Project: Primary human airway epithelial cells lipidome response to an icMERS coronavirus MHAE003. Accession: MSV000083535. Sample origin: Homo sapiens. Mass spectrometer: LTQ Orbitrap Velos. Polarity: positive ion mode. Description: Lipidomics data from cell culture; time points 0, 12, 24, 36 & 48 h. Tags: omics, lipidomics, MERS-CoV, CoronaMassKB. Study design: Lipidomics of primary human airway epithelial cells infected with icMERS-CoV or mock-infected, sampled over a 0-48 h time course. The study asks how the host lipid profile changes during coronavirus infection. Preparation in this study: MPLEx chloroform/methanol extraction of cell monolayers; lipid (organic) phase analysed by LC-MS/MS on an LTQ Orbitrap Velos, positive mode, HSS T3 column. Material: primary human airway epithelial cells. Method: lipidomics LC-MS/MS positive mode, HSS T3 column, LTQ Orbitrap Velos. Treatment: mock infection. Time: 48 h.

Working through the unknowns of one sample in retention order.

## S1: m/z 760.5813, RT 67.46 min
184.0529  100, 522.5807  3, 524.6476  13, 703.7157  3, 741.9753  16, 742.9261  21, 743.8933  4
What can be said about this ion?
Ion formula probably C42H83NO8P+. Class: Glycerophospholipids.

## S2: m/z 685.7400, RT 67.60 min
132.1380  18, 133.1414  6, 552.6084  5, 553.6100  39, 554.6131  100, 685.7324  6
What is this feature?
Reads as inorganic or metal-containing ion. This scan alone may not settle the call.

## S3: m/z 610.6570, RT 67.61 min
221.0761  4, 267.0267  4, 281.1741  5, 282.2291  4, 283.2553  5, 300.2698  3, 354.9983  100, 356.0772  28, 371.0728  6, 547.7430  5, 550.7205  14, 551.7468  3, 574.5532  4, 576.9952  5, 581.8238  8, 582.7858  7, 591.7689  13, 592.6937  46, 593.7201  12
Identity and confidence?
Reads as siloxane background ion. This scan alone may not settle the call.

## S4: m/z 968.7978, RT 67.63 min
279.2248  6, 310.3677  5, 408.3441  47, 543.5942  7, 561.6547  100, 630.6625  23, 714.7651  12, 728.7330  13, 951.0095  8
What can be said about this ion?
Ion formula probably C57H111NO8P+. This scan alone may not settle the call.

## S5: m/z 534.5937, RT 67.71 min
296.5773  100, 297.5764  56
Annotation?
Ion formula probably C37H76N+. This scan alone may not settle the call.

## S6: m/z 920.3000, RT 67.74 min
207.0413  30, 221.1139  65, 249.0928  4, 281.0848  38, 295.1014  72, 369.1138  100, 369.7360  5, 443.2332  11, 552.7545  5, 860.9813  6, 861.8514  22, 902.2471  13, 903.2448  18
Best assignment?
Ion formula probably C39H54NO24+.
Fragment ions: m/z 281.0848 C10H17O9+; m/z 295.1014 C11H19O9+; m/z 443.2332 C33H31O+

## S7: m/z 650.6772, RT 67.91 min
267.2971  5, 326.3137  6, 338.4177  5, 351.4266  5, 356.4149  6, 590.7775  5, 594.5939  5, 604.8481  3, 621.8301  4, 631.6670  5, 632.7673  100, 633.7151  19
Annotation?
Ion formula probably C43H88NO2+. This scan alone may not settle the call.

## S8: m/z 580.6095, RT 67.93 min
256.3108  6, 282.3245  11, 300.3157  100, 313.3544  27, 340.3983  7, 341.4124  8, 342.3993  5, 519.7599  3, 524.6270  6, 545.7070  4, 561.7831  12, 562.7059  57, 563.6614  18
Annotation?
Reads as inorganic or metal-containing ion. This scan alone may not settle the call.

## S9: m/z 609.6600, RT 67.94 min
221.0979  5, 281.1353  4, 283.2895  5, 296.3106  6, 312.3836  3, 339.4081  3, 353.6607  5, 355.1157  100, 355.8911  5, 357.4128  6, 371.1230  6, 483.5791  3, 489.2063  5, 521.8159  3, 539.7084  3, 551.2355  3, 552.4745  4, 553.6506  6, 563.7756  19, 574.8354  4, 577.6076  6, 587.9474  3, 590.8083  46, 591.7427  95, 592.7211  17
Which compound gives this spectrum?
Reads as inorganic or metal-containing ion. This scan alone may not settle the call.

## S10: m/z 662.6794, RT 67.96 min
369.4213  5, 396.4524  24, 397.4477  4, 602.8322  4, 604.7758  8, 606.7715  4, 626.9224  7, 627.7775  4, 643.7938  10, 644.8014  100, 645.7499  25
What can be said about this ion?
Ion formula probably C44H88NO2+. This scan alone may not settle the call.

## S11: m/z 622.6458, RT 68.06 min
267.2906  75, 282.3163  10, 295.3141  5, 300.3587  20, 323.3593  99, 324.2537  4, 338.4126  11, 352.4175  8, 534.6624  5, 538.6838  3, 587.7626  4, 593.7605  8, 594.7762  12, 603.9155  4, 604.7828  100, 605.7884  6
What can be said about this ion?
Ion formula probably C41H84NO2+. This scan alone may not settle the call. Much of the strong signal is not assigned to this ion.

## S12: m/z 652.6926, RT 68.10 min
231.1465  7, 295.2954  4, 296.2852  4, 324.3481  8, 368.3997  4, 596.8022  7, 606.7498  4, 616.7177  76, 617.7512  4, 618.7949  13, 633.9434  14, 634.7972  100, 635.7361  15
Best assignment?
Reads as inorganic or metal-containing ion. This scan alone may not settle the call.

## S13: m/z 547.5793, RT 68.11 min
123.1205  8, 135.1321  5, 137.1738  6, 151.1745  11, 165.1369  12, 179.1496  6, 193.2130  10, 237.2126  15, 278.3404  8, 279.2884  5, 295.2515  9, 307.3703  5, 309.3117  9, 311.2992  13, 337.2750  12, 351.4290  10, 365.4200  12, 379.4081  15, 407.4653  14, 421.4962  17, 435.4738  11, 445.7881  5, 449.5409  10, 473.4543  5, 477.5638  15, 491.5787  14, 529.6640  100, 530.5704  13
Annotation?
Ion formula probably C38H75O+. This scan alone may not settle the call.

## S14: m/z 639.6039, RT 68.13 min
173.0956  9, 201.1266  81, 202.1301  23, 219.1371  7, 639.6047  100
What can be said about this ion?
Candidate ion formulas, none certain: C44H79O2+, score 0.65; C39H79N2O4+, score 0.17. Top candidate: [M+H]+ of C44H78O2. Under C44H79O2+: main product ions: 219.1371 C14H19O2+, 201.1266 C14H17O+, 173.0956 C12H13O+.

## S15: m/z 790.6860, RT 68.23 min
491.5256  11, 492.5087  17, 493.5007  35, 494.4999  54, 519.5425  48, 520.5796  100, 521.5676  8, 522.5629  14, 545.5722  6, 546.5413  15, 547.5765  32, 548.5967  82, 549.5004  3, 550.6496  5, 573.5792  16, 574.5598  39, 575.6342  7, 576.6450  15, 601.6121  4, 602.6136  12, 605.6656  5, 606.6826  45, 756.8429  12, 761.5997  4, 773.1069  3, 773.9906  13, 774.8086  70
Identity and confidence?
Ion formula C49H92NO6+; adduct and structure open. This scan alone may not settle the call.
